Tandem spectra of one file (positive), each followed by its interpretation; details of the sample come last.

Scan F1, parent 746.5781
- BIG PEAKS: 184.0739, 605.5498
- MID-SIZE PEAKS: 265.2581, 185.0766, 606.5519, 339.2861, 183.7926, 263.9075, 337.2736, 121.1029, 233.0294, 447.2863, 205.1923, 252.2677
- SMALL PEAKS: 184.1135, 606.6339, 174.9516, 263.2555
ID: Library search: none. No formula scored well. Retention time: 455 s.

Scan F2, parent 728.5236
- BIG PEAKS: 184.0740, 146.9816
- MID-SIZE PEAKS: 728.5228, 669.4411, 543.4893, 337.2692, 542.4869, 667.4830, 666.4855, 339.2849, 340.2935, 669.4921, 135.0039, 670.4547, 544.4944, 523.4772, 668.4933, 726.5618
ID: Best ion formula, uncertain: C38H76NNaO8P+. This ion alone may not settle the call. Estimated probability 0.57. Retention time: 499 s.
Peak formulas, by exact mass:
- 728.5228 C38H76NNaO8P+ (precursor)
- 543.4893 C33H68O3P+
- 523.4772 C36H61NO+•
- 339.2849 C19H40NaO3+
- 337.2692 C19H38NaO3+
- 146.9816 C2H5NaO4P+

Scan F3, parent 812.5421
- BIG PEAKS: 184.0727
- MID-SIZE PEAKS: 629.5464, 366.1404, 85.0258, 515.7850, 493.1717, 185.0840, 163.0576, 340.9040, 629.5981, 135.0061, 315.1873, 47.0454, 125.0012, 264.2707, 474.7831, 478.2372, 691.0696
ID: Probably PC 36:5;O2, C44H78NO10P, as [M+H]+. Retention time: 430 s.

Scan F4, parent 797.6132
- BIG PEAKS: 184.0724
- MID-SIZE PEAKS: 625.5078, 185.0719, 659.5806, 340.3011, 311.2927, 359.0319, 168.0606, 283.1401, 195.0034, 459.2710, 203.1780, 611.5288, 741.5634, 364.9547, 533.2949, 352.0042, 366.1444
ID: Tentatively the lipid SM 40:4;O3 (C45H85N2O7P, [M+H]+). Estimated probability 0.64. Retention time: 480 s.
Peak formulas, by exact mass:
- 611.5288 C36H72N2O3P+
- 459.2710 C23H42NO6P+•
- 366.1444 C18H25NO5P+
- 340.3011 C24H38N+
- 311.2927 C20H39O2+
- 283.1401 C10H24N2O5P+
- 203.1780 C15H23+

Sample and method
Instrument: maXis
Run details: run type: blank; method: C18 reversed-phase, positive ESI, maXis qTOF
Project: Cross Sectional CF Sputum Samples
MassIVE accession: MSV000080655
